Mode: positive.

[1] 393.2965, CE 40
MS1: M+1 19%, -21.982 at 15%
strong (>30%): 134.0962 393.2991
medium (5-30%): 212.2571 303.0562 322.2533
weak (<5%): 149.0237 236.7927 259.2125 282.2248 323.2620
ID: Ion formula C22H42NaO4+; adduct and structure open. A better scan would help confirm this. Retention 7.0 min.

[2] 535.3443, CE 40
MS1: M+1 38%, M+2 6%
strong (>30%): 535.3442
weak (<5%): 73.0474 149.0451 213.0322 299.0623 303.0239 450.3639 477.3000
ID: Likely siloxane background ion. Estimated probability 0.95. Retention 7.0 min.

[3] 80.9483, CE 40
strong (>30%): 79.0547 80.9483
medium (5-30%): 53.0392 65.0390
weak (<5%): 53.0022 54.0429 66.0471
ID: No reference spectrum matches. No formula scored well. Retention 7.0 min.

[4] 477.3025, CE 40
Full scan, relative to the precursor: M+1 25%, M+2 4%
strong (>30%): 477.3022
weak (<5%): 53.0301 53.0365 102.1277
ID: Ion formula C22H46NaO9+; adduct and structure open. This ion alone may not settle the call. Retention 7.0 min.

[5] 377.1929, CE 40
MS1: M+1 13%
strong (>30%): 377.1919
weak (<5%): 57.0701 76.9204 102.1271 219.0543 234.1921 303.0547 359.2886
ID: Ion formula C16H34KO7+; adduct and structure open. This ion alone may not settle the call. Retention 7.0 min.

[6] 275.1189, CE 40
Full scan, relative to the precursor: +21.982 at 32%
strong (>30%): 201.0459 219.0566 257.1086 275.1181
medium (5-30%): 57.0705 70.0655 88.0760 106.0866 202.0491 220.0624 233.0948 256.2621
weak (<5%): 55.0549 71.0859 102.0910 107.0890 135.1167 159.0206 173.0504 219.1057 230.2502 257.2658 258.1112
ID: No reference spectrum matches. Formula candidates: C15H16FN2O2+ (69% of fragment height). Losses from the precursor: H2O to 257.1086, C4H8 to 219.0566. Low-mass fragments fit 106.0866 C4H12NO2+, 88.0760 C4H10NO+, 71.0859 C5H11+, 70.0655 C4H8N+, 57.0705 C4H9+. Possible markers: 70.0655 (proline immonium). Retention 7.0 min.

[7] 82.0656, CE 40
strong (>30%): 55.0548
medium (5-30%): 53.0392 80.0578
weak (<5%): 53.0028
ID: Tentative composition C5H8N+. Estimated probability 0.64. Retention 7.0 min.
Peak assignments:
  53.0392: C4H5+
  55.0548: C4H7+

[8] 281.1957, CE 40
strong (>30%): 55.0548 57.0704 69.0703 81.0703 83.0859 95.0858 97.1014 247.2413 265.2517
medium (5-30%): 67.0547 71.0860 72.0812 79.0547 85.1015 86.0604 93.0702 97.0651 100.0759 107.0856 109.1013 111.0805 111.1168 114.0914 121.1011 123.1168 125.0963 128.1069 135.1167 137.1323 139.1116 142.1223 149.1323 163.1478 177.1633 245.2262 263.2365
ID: Tentative composition C13H29O6+. Estimated probability 0.65. The spectrum may be mixed. Retention 7.0 min.
Peak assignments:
  55.0548: C4H7+
  57.0704: C4H9+
  67.0547: C5H7+
  69.0703: C5H9+
  71.0860: C5H11+
  79.0547: C6H7+
  81.0703: C6H9+
  83.0859: C6H11+
  85.1015: C6H13+
  93.0702: C7H9+
  95.0858: C7H11+
  97.0651: C6H9O+
  97.1014: C7H13+
  107.0856: C8H11+
  109.1013: C8H13+
  111.0805: C7H11O+
  111.1168: C8H15+
  121.1011: C9H13+
  123.1168: C9H15+
  125.0963: C8H13O+
  135.1167: C10H15+
  137.1323: C10H17+
  139.1116: C9H15O+
  149.1323: C11H17+
  163.1478: C12H19+

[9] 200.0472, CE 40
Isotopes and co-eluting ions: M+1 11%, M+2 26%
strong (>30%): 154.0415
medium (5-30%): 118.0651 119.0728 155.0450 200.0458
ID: [M+H]+ of C9H10ClNO2; probably Fenclonine, NC(Cc1ccc(Cl)cc1)C(=O)O or a near isomer. Likely class: Carboxylic acids and derivatives. Estimated probability 0.77. Retention 7.0 min.
Peak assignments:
  118.0651: C8H8N+
  119.0728: C8H9N+•
  154.0415: C8H9ClN+
  200.0458: C9H11ClNO2+ precursor
Structure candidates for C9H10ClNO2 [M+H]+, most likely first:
  Fenclonine, NC(Cc1ccc(Cl)cc1)C(=O)O: 46%
  not listed: 54%

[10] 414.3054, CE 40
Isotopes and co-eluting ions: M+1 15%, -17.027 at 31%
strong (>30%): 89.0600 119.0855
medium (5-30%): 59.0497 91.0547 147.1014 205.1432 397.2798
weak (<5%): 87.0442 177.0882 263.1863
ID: Likely formula C19H40O8 ([M+NH4]+, ion C19H44NO8+). Estimated probability 0.77. Retention 7.0 min.
Peak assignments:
  59.0497: C3H7O+
  89.0600: C4H9O2+
  91.0547: C7H7+
  119.0855: C9H11+
  147.1014: C7H15O3+
  205.1432: C10H21O4+
  397.2798: C19H41O8+

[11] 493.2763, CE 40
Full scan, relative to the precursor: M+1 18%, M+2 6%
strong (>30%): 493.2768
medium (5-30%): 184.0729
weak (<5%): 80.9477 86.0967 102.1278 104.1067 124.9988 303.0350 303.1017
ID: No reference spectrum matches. No formula scored well. Low-mass fragments fit 104.1067 C5H14NO+, 102.1278 C6H16N+, 86.0967 C5H12N+. Possible markers: 104.1067 (choline). Retention 7.0 min.

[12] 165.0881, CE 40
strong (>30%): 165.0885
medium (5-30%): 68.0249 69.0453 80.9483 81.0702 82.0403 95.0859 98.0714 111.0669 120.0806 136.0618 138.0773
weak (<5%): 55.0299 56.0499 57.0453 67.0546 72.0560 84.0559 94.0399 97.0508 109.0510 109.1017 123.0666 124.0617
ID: Tentative composition C6H9N6+. This spectrum alone may not be enough to confirm it. Estimated probability 0.83. Retention 7.0 min.
Peak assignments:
  55.0299: C2H3N2+
  56.0499: C3H6N+
  57.0453: C2H5N2+
  69.0453: C3H5N2+
  82.0403: C3H4N3+
  84.0559: C3H6N3+
  94.0399: C4H4N3+
  98.0714: C4H8N3+
  109.0510: C4H5N4+
  111.0669: C4H7N4+
  123.0666: C5H7N4+
  136.0618: C5H6N5+
  138.0773: C5H8N5+
  165.0885: C6H9N6+ precursor

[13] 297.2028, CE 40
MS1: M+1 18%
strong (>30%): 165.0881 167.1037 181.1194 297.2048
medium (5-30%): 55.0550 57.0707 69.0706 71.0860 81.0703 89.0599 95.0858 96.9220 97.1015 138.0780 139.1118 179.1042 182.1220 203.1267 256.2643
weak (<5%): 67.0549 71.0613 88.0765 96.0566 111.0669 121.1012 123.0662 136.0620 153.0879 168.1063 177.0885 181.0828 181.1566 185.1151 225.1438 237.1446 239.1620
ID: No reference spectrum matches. Formula candidates: C13H25N6O2+ (68% of fragment height). Low-mass fragments fit 138.0780 C5H8N5+, 97.1015 C7H13+, 95.0858 C7H11+, 89.0599 C4H9O2+, 81.0703 C6H9+, 71.0860 C5H11+. Retention 7.0 min.

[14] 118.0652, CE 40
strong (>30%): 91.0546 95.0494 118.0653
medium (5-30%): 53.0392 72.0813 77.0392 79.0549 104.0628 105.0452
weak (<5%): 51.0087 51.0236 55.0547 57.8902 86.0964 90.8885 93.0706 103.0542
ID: Tentative composition C8H8N+. Possibly formed in the source. Estimated probability 0.64. Retention 7.0 min.
Peak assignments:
  51.0236: C4H3+
  53.0392: C4H5+
  77.0392: C6H5+
  79.0549: C6H7+
  91.0546: C7H7+
  118.0653: C8H8N+ precursor

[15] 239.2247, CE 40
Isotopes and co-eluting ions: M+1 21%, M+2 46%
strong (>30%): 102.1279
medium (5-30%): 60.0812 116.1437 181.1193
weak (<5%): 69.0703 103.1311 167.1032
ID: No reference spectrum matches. No formula scored well. Low-mass fragments fit 116.1437 C7H18N+, 102.1279 C6H16N+, 60.0812 C3H10N+. Retention 7.0 min.

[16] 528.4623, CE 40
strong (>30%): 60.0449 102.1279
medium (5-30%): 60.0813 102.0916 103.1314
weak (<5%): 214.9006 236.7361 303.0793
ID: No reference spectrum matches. Formula candidates: C31H62NO5+ (72% of fragment height). Low-mass fragments fit 102.1279 C6H16N+, 102.0916 C5H12NO+, 60.0813 C3H10N+, 60.0449 C2H6NO+. The spectrum may be mixed. Retention 7.0 min.

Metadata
Organism or sample type: Homo sapiens
Mass spectrometer: Thermo Q Exactive HF-X Orbitrap
Genotype: ESRP1 knockdown (shRNA)
Method: positive ion mode
Material: gastric cancer cells
Strain: SNU-668 Erastin-resistant
Sample metadata: treatment: Knockout; sample source: siESRP1_3
Project: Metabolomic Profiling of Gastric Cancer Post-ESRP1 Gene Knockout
